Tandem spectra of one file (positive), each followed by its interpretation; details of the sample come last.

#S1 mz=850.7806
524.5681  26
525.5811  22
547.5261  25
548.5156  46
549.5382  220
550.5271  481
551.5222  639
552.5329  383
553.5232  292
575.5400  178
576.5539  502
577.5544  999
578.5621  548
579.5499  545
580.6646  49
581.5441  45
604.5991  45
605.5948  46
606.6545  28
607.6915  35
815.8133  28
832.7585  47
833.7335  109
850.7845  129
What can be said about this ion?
Ion formula probably C53H102NO6+. What was isolated is the M+2 isotope of that ion. Observed at 28.0 min.

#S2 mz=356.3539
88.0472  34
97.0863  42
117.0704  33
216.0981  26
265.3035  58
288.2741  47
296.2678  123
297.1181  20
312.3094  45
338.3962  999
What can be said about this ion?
The ion is C22H46NO2+. Much of the strong signal is not assigned to this ion. Observed at 28.0 min.

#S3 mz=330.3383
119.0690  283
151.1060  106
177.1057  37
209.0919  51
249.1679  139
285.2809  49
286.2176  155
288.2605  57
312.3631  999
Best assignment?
Ion formula probably C20H44NO2+. Much of the strong signal is not assigned to this ion. Observed at 28.2 min.

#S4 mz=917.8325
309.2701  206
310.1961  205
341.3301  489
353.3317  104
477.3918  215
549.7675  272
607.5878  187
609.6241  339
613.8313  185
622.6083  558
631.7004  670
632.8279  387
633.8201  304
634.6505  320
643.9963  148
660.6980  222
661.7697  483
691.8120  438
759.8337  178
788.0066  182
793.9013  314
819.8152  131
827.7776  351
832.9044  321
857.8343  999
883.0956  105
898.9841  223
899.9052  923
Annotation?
Ion formula probably C57H109N2O6+. Another ion of the same compound would help confirm this. Observed at 28.2 min.

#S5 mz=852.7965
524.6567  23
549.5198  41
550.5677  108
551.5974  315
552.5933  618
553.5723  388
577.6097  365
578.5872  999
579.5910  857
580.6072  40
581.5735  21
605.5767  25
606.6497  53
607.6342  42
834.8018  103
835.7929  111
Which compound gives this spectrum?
Ion formula probably C53H104NO6+. What was isolated is the M+2 isotope of that ion. Observed at 28.3 min.

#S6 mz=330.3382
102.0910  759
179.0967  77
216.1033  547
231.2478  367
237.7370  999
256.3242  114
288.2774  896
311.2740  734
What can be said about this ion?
Ion formula probably C20H44NO2+. Much of the strong signal is not assigned to this ion. Observed at 28.3 min.

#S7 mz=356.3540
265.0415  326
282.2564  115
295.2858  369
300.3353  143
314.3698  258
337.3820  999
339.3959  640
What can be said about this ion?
The ion is C22H46NO2+. Much of the strong signal is not assigned to this ion. Observed at 28.2 min.

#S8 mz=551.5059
95.0860  571 = C7H11+
96.0894  14
97.1017  214 = C7H13+
99.0810  16
99.1174  19
109.1018  406 = C8H13+
111.1174  74 = C8H15+
113.1330  12
123.1175  223 = C9H15+
125.1332  39 = C9H17+
137.1333  109 = C10H17+
139.1490  12
151.1490  44 = C11H19+
165.1647  36 = C12H21+
179.1807  13
211.2069  26 = C14H27O+
221.2276  54 = C16H29+
239.2383  337 = C16H31O+
240.2416  18
267.2696  11
551.5060  999 = precursor
Identity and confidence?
The ion is C35H67O4+. Likely class: Glycerolipids. Confidence 1.00. Observed at 28.3 min.

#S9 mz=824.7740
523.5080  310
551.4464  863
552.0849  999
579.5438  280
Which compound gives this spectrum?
The ion is C51H102NO6+. A better scan would help confirm this. Much of the strong signal is not assigned to this ion. Observed at 28.3 min.

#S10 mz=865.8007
95.0860  201 = C7H11+
97.1021  61 = C7H13+
109.1022  144 = C8H13+
123.1176  97 = C9H15+
137.1333  74 = C10H17+
233.1878  64 = C11H25N2O3+
239.2394  102
253.0697  57
265.2549  137 = C18H33O+
268.3020  134 = C18H38N+
304.9559  58
312.2935  143
341.3541  999 = C21H45N2O+
342.6969  53
421.1405  55
424.7633  57
441.6864  59
468.2346  56
486.5203  62
565.5253  307
566.5258  578
577.5223  227 = C37H69O4+
578.5267  424
579.5858  759 = C37H75N2O2+
591.5398  185 = C38H71O4+
592.5395  509
675.7921  63
838.4284  55
Annotation?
Ion formula probably C53H105N2O6+. A better scan would help confirm this. Confidence 0.77. Observed at 28.3 min.

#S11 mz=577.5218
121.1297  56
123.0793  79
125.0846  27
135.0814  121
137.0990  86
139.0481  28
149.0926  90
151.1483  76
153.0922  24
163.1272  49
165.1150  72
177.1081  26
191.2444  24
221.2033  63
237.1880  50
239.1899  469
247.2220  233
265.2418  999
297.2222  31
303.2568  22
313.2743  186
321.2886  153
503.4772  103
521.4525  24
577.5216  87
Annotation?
The ion is C37H69O4+. A better scan would help confirm this. Much of the strong signal is not assigned to this ion. Observed at 28.3 min.

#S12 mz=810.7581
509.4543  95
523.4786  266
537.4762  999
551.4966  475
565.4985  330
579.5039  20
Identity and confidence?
The ion is C50H100NO6+. Observed at 28.1 min.

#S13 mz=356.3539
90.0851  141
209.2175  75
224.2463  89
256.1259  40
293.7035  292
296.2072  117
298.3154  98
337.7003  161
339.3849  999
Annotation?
Ion formula probably C22H46NO2+. Observed at 28.3 min.

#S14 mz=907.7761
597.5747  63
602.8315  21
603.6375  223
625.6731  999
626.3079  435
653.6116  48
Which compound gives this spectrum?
The ion is C57H104NaO6+. A better scan would help confirm this. Observed at 28.2 min.

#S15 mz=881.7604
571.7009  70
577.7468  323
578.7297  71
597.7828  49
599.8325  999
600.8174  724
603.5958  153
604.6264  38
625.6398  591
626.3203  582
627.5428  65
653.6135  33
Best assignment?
The ion is C55H102NaO6+. A better scan would help confirm this. Much of the strong signal is not assigned to this ion. Observed at 28.2 min.

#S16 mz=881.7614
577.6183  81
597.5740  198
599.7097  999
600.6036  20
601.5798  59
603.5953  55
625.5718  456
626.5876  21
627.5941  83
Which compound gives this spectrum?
The ion is C55H102NaO6+. A better scan would help confirm this. Observed at 28.4 min.

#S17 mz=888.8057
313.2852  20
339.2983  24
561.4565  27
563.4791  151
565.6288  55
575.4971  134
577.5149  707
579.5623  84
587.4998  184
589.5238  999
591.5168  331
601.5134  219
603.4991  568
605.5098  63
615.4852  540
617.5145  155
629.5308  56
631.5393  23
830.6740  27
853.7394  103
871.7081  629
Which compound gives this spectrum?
Ion formula probably C56H106NO6+. Observed at 28.2 min.

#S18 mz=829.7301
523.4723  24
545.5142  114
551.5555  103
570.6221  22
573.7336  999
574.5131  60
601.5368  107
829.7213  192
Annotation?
The ion is C51H98NaO6+. A better scan would help confirm this. Much of the strong signal is not assigned to this ion. Observed at 28.4 min.

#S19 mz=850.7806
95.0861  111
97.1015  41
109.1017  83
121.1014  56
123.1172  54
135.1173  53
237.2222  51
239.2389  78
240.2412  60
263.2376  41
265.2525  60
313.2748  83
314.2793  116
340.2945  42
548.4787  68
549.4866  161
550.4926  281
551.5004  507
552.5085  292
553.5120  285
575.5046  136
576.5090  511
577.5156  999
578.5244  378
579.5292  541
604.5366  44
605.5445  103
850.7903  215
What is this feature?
The ion is C53H102NO6+. What was isolated is the M+2 isotope of that ion. Observed at 28.0 min.

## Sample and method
Sample origin: Homo sapiens
Acquired on: LTQ Orbitrap Velos
Sample metadata: time: 48 h; strain: HEK293T; material: cells
Data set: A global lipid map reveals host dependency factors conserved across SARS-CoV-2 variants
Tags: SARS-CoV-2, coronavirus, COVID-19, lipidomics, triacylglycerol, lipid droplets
